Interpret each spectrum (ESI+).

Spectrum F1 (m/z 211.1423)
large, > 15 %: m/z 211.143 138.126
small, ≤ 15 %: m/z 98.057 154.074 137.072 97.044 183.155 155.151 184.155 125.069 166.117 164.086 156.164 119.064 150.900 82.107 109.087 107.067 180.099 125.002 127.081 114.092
Losses from the precursor: CH5N to 180.099. Tentatively Cyclo(proline-leucine), CC(C)CC1NC(=O)C2CCCN2C1=O or a related isomer (C11H18N2O2, [M+H]+). Elutes at 147 s.

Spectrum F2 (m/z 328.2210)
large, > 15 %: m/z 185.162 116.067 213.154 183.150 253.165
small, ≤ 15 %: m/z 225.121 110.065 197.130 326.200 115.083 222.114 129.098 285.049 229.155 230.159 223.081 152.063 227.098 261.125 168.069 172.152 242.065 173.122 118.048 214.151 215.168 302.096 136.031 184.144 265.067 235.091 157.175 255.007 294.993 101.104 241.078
Tentative composition C16H30N3O4+. Elutes at 125 s.

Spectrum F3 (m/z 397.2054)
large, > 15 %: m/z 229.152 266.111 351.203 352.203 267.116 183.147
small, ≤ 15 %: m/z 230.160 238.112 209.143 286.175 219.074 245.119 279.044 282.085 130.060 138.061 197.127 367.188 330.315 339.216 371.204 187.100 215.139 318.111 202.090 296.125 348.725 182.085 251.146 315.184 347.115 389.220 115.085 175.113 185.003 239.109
Tentative composition C18H29N4O6+. A better scan would help confirm this. Confidence 0.64. Elutes at 146 s.
Possible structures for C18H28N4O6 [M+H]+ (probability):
- CCC(C)C(NC(=O)C1CCCN1C(=O)CNC(=O)C1CCC(=O)N1)C(=O)O (in silico), p=0.10
- something else, p=0.90

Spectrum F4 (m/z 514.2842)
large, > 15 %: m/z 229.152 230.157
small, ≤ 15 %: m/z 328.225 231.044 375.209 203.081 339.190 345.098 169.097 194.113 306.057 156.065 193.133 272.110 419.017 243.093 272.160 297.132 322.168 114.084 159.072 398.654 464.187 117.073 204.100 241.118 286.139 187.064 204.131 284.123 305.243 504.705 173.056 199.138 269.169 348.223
Tentative composition C22H44NO12+. Another ion of the same compound would help confirm this. Much of the strong signal is not assigned to this ion. Elutes at 158 s.

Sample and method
MS platform: maXis
Sample metadata: blank injection
Title: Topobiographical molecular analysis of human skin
